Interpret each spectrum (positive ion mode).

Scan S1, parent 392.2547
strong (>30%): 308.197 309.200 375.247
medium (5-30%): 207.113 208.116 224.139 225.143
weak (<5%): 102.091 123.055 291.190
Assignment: Composition C21H34N3O4+; not identified further. A better scan would help confirm this. Much of the strong signal is not assigned to this ion. It comes off at 10.4 min.

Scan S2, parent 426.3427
strong (>30%): 89.060 [C4H9O2+] 133.086 [C6H13O3+] 409.316 [C21H45O7+ loss of NH3]
medium (5-30%): 71.085 [C5H11+] 93.127 177.112 [C8H17O4+] 215.200 [C13H27O2+] 283.176 [C12H27O7+ loss of C9H21N] 299.935 355.264
Assignment: [M+NH4]+ of C21H44O7; best candidate, uncertain: CCCCCCCCCOCCOCCOCCOCCOCCOCCO. Likely class: Organooxygen compounds. Estimated probability 0.61. It comes off at 10.8 min.
Chance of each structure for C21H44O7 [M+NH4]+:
  0.61 CCCCCCCCCOCCOCCOCCOCCOCCOCCO
  0.39 not listed

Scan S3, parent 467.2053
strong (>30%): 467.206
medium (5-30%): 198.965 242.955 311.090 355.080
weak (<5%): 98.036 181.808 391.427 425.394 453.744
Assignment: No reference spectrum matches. Formula candidates: C19H35N2O9S+, score 0.22. It comes off at 11.0 min.

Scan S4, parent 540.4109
strong (>30%): 89.060 [C4H9O2+] 103.039 [C4H7O3+] 341.180 [C14H29O9+ loss of C13H29N] 352.307 371.330
medium (5-30%): 103.027 109.047 222.825 228.267 401.987
Assignment: Ion formula probably C27H58NO9+. Estimated probability 0.56. It comes off at 11.2 min.

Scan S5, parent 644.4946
strong (>30%): 89.060 [C4H9O2+] 133.086 [C6H13O3+] 627.468 [C32H67O11+ loss of NH3] 644.493 [C32H70NO11+ (precursor)]
medium (5-30%): 221.139 [C10H21O5+] 227.132 459.280 [C20H43O11+ loss of C12H27N] 582.396 620.627 633.094
Assignment: Tentatively CCCCCCCCCCCCOCCOCCOCCOCCOCCOCCOCCOCCOCCOCCO or a related isomer (C32H66O11, [M+NH4]+). Estimated probability 0.66. It comes off at 11.5 min.
Chance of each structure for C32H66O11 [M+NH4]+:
  0.66 CCCCCCCCCCCCOCCOCCOCCOCCOCCOCCOCCOCCOCCOCCO
  0.34 not listed

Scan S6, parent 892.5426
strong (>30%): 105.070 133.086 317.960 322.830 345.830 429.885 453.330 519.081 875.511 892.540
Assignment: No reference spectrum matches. No formula scored well. By mass alone: 133.086 C6H13O3+, 105.070 C8H9+. It comes off at 11.5 min.

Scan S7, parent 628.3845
strong (>30%): 105.070 [C8H9+] 133.086 507.295 [C28H43O8+ loss of C8H11N]
medium (5-30%): 89.060 121.065 [C8H9O+] 131.085 [C10H11+] 177.112 225.127 [C16H17O+] 403.233 [C20H35O8+] 611.358 [C36H51O8+ loss of NH3]
Assignment: Ion formula probably C36H54NO8+. Estimated probability 0.78. It comes off at 11.6 min.

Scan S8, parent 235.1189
strong (>30%): 110.071 [C5H8N3+ loss of C6H7NO2] 235.119 [C11H15N4O2+ (precursor)]
medium (5-30%): 70.065 [C4H8N+ loss of C7H7N3O2] 81.044 [C4H5N2+ loss of C7H10N2O2] 82.052 150.864 162.102 [C9H12N3+ loss of C2H3NO2] 177.070 181.098 225.765
Assignment: Likely Cyclo(his-pro), O=C1C(Cc2cnc[nH]2)N=C(O)C2CCCN12 or a close isomer (C11H14N4O2, [M+H]+). Likely class: Carboxylic acids and derivatives. Estimated probability 0.86. It comes off at 11.7 min.
Chance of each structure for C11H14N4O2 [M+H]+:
  0.41 Cyclo(his-pro), O=C1C(Cc2cnc[nH]2)N=C(O)C2CCCN12
  0.59 not listed

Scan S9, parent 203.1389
strong (>30%): 86.096 [C5H12N+ loss of C4H7NO3]
medium (5-30%): 132.102 [C6H14NO2+ loss of C3H5NO]
weak (<5%): 68.922
Assignment: C9H19N2O3+; most likely C9H18N2O3 as [M+H]+. No structure assigned. Likely class: Carboxylic acids and derivatives. Estimated probability 0.83. It comes off at 11.7 min.
Chance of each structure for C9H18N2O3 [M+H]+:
  0.41 Ala-Leu, CC(C)CC(NC(=O)C(C)N)C(=O)O
  0.07 Leu-ala, CC(C)CC(N)C(=O)NC(C)C(=O)O
  0.04 H-Beta-Ala-Leu-OH, CC(C)CC(NC(=O)CCN)C(=O)O
  0.48 not listed

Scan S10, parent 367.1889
strong (>30%): 142.938 [CH4O2PS2+] 367.189 [C17H36O2PS2+ (precursor)]
medium (5-30%): 70.910 136.079 359.954
Assignment: Ion formula probably C17H36O2PS2+. Estimated probability 0.54. It comes off at 12.0 min.

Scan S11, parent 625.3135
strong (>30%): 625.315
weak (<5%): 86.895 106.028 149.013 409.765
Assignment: Composition C34H50KO8+; not identified further. This ion alone may not settle the call. It comes off at 12.0 min.

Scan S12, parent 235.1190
strong (>30%): 110.071 [C5H8N3+ loss of C6H7NO2] 235.119 [C11H15N4O2+ (precursor)]
medium (5-30%): 70.065 [C4H8N+ loss of C7H7N3O2] 82.053 162.103 [C9H12N3+ loss of C2H3NO2]
weak (<5%): 98.963
Assignment: Likely Cyclo(his-pro), O=C1C(Cc2cnc[nH]2)N=C(O)C2CCCN12 or a close isomer (C11H14N4O2, [M+H]+). Likely class: Carboxylic acids and derivatives. Estimated probability 0.89. It comes off at 12.2 min.
Chance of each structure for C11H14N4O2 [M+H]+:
  0.43 Cyclo(his-pro), O=C1C(Cc2cnc[nH]2)N=C(O)C2CCCN12
  0.57 not listed

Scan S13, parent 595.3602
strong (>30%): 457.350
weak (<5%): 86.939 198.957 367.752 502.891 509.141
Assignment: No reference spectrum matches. Formula candidates: C34H52NaO7+, score 0.09. It comes off at 12.2 min.

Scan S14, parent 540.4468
strong (>30%): 89.060 133.086 177.112 523.420 [C28H59O8+ loss of NH3]
medium (5-30%): 117.836 127.979 341.142 387.943 424.393 540.448 [C28H62NO8+ (precursor)]
Assignment: Ion formula probably C28H62NO8+. Estimated probability 0.51. It comes off at 12.3 min.
Chance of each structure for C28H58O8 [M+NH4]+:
  0.34 CCCCCCCCCCCCCCOCCOCCOCCOCCOCCOCCOCCO
  0.66 not listed

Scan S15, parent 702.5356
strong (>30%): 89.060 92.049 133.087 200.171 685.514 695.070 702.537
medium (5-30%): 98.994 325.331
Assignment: Ion formula probably C35H76NO12+. It comes off at 12.9 min.

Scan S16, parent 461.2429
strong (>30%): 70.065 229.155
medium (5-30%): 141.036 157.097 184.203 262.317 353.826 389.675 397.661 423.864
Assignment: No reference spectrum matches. No formula scored well. By mass alone: 157.097 C7H13N2O2+, 70.065 C4H8N+. It comes off at 12.9 min.

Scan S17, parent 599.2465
strong (>30%): 105.033 [C7H5O+]
medium (5-30%): 81.070 [C6H9+] 95.049 [C6H7O+] 95.086 [C7H11+] 252.091 427.850
Assignment: Ion formula probably C36H39O6S+. This ion alone may not settle the call. Estimated probability 0.72. It comes off at 13.3 min.

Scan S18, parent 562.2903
strong (>30%): 229.155 [C11H21N2O3+]
medium (5-30%): 104.053 [C4H10NS+] 130.086 [C6H12NO2+] 185.092 [C8H13N2O3+] 316.134 360.196
weak (<5%): 175.108 203.103 488.507 562.294 [C24H44N5O8S+ (precursor)]
Assignment: C24H44N5O8S+; most likely C24H43N5O8S as [M+H]+. No structure assigned. Estimated probability 0.89. It comes off at 13.5 min.

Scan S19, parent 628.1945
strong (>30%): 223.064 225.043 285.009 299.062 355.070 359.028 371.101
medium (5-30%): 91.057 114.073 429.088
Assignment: Likely siloxane background ion. Estimated probability 0.95. It comes off at 14.0 min.

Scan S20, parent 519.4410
strong (>30%): 519.441 [C33H59O4+ (precursor)]
medium (5-30%): 81.070 [C6H9+] 83.085 [C6H11+] 93.070 [C7H9+] 95.086 [C7H11+] 97.101 [C7H13+] 121.101 [C9H13+] 129.010 135.117 [C10H15+] 168.194
Assignment: Ion formula probably C33H59O4+. Estimated probability 0.61. It comes off at 14.1 min.

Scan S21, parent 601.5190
strong (>30%): 601.520 [C39H69O4+ (precursor)]
medium (5-30%): 81.070 [C6H9+] 95.085 [C7H11+] 109.101 [C8H13+]
weak (<5%): 79.054 [C6H7+] 83.085 [C6H11+] 93.070 [C7H9+] 107.086 [C8H11+] 135.117 [C10H15+] 149.132 [C11H17+]
Assignment: C39H69O4+; most likely C39H70O5 as [M+H-H2O]+. No structure assigned. Likely class: Glycerolipids. Estimated probability 0.90. It comes off at 14.1 min.

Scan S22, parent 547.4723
strong (>30%): 547.473 [C35H63O4+ (precursor)]
medium (5-30%): 81.070 [C6H9+] 93.070 [C7H9+] 95.085 [C7H11+] 121.101 [C9H13+] 237.221 [C16H29O+]
weak (<5%): 83.085 [C6H11+] 97.101 [C7H13+] 109.101 [C8H13+] 135.117 [C10H15+]
Assignment: Ion formula probably C35H63O4+. It comes off at 14.5 min.

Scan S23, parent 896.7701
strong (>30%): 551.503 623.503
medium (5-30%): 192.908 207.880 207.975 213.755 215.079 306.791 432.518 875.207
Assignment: Composition C57H102NO6+; not identified further. Much of the strong signal is not assigned to this ion. It comes off at 14.8 min.

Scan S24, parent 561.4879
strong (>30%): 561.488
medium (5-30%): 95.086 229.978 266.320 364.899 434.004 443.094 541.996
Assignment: Ion formula probably C36H65O4+. It comes off at 14.9 min.

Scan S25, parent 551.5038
strong (>30%): 551.504 [C35H67O4+ (precursor)]
medium (5-30%): 85.101 [C6H13+] 95.085 [C7H11+] 239.237 [C16H31O+]
weak (<5%): 81.070 [C6H9+] 83.086 [C6H11+] 109.101 [C8H13+] 146.133 450.418 525.353
Assignment: Ion formula probably C35H67O4+. Likely class: Glycerolipids. Estimated probability 0.89. It comes off at 16.4 min.

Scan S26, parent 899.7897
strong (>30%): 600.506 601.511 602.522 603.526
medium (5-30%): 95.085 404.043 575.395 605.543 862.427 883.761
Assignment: Composition C57H104NO6+; not identified further. What was isolated is the M+1 isotope of that ion. It comes off at 16.5 min.

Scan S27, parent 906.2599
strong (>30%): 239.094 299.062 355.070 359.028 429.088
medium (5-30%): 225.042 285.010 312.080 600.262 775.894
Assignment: Likely siloxane background ion. Estimated probability 0.95. It comes off at 17.3 min.

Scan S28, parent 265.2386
strong (>30%): 84.081 [C5H10N+ loss of C10H19N3] 112.112 [C7H14N+ loss of C8H15N3] 129.138 [C7H17N2+ loss of C8H12N2] 191.154 [C12H19N2+ loss of C3H10N2] 265.238 [C15H29N4+ (precursor)]
medium (5-30%): 94.065 [C6H8N+ loss of C9H21N3] 120.081 [C8H10N+ loss of C7H19N3] 122.096 [C8H12N+ loss of C7H17N3] 137.107 [C8H13N2+ loss of C7H16N2] 177.139 [C11H17N2+ loss of C4H12N2]
Assignment: C15H29N4+; most likely C15H28N4 as [M+H]+. No structure assigned. Estimated probability 0.73. It comes off at 17.6 min.
Chance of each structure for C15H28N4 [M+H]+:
  0.17 NCCCNCCCCNCCCc1cccnc1 (in silico)
  0.83 not listed

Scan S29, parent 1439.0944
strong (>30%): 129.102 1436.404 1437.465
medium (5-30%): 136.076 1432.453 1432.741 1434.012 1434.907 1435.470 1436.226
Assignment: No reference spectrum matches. No formula scored well. By mass alone: 136.076 C8H10NO+, 129.102 C6H13N2O+. It comes off at 17.6 min.

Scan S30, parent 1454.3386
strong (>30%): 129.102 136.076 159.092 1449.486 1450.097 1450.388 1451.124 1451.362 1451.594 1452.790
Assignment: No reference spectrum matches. No formula scored well. By mass alone: 159.092 C10H11N2+, 136.076 C8H10NO+, 129.102 C6H13N2O+. It comes off at 17.6 min.

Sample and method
Sample origin: Bifidobacterium longum
Instrument: Orbitrap Fusion Lumos
Preparation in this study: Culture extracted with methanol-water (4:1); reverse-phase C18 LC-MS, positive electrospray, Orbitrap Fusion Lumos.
Sample metadata: time: 8 hours; extract: methanol-water (4:1); method: C18 reverse phase, positive ESI, Orbitrap Fusion Lumos; treatment: cholic acid and deoxycholic acid without GR-7; material: culture
Dataset: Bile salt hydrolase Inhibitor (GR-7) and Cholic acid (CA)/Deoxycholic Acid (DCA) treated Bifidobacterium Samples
